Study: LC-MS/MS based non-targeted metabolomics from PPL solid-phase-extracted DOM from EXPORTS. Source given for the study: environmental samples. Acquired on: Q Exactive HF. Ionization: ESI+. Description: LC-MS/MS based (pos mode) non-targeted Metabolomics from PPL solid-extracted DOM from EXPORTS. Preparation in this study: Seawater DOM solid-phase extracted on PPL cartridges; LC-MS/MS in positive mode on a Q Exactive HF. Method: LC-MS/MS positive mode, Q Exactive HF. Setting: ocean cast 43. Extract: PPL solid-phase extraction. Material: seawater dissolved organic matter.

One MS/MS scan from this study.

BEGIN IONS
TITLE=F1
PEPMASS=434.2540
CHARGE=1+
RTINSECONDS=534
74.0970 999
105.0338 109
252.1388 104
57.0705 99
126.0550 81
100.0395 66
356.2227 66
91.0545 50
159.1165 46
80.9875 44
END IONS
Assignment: Peaks explained: 105.0338 C7H5O+, 74.0970 C4H12N+, 57.0705 C4H9+. Tentative composition C24H36NO6+. Confidence 0.51.
Structure candidates for C24H32O6 [M+NH4]+, most likely first: CC(C)C12OC1C1OC13C1(C)CCC4=C(COC4=O)C1CC1OC13C2OC(C)(C)C, p=11% | other, p=89%
